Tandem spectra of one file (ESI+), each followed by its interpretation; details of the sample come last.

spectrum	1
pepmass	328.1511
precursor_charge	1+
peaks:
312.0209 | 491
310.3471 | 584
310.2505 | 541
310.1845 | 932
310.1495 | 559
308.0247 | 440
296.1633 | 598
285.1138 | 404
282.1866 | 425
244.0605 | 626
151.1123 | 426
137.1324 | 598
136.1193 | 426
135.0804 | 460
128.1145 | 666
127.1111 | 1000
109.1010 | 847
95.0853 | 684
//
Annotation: Tentative composition C17H23NNaO4+. Retention 9.1 min.

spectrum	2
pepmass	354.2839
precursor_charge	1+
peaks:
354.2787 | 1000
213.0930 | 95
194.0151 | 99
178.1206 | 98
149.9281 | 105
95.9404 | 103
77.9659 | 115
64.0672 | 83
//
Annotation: Composition C17H40NO6+; not identified further. This scan alone may not settle the call. Retention 8.9 min.

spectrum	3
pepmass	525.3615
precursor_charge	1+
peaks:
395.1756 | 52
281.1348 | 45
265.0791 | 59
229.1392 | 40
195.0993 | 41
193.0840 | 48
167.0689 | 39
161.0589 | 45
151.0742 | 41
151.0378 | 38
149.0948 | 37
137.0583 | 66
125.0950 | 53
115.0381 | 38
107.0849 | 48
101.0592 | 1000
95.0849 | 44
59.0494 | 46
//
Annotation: Tentative composition C26H53O10+. Confidence 0.59. Retention 8.6 min.
Annotated peaks: 59.0494 C3H7O+; 95.0849 C7H11+; 101.0592 C5H9O2+; 107.0849 C8H11+; 125.0950 C8H13O+; 137.0583 C8H9O2+; 151.0742 C9H11O2+; 161.0589 C10H9O2+

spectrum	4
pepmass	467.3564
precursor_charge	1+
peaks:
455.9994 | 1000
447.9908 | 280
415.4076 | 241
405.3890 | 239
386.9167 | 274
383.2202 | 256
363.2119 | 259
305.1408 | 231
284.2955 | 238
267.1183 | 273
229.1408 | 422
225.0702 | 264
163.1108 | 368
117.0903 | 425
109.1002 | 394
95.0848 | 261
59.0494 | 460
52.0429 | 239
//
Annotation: Composition C24H51O8+; not identified further. This ion alone may not settle the call. Retention 9.0 min.

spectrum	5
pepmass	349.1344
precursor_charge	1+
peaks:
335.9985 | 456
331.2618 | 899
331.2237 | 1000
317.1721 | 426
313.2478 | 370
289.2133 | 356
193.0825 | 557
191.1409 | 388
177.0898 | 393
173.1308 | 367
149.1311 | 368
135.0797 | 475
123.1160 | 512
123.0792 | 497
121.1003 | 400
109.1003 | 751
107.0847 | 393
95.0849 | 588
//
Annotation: Low-mass fragments fit 135.0797 C9H11O+, 123.1160 C9H15+, 121.1003 C9H13+, 109.1003 C8H13+, 107.0847 C8H11+, 95.0849 C7H11+. Retention 9.2 min.

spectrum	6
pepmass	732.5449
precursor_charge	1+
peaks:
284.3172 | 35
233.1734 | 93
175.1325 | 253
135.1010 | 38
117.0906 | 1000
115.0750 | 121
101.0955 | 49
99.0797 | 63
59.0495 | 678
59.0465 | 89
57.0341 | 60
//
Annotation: [M+NH4]+ of C36H74O13, probably PPG (12), CC(O)COC(C)COC(C)COC(C)COC(C)COC(C)COC(C)COC(C)COC(C)COC(C)COC(C)COC(C)CO. Confidence 0.88. Retention 9.1 min.
Annotated peaks: 57.0341 C3H5O+; 59.0495 C3H7O+; 99.0797 C6H11O+; 101.0955 C6H13O+; 115.0750 C6H11O2+; 117.0906 C6H13O2+; 175.1325 C9H19O3+; 233.1734 C12H25O4+
Structure candidates for C36H74O13 [M+NH4]+, most likely first: PPG (12), CC(O)COC(C)COC(C)COC(C)COC(C)COC(C)COC(C)COC(C)COC(C)COC(C)COC(C)COC(C)CO 88%; other 12%

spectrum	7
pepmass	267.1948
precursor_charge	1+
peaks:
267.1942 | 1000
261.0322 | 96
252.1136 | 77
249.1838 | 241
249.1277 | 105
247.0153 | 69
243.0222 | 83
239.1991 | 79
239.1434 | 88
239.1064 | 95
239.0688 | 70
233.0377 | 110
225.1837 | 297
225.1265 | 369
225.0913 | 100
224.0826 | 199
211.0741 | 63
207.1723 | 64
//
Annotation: Composition C16H27O3+; not identified further. Retention 8.9 min.

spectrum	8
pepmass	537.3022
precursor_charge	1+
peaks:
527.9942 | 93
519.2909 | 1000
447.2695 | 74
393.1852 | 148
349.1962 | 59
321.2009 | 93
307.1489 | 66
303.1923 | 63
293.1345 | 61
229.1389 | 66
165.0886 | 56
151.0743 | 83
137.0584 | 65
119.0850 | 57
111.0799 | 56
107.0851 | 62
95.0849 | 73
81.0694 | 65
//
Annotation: Tentative composition C27H46NaO9+. Confidence 0.59. Retention 8.6 min.
Annotated peaks: 81.0694 C6H9+; 95.0849 C7H11+; 107.0851 C8H11+; 111.0799 C7H11O+; 119.0850 C9H11+; 137.0584 C8H9O2+; 151.0743 C9H11O2+; 165.0886 C8H14NaO2+; 293.1345 C14H22NaO5+; 303.1923 C17H28NaO3+; 349.1962 C18H30NaO5+ loss of C9H16O4; 447.2695 C24H40NaO6+ loss of C3H6O3; 519.2909 C27H44NaO8+ loss of H2O

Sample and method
Source given for the study: environmental samples
MS platform: LTQ Orbitrap Elite
This injection: setting: coastal air; method: LC-MS/MS positive mode, LTQ Orbitrap Elite; site: Imperial Beach; material: aerosol; latitude and longitude as deposited: 32.58 N, 117.13 W
Study: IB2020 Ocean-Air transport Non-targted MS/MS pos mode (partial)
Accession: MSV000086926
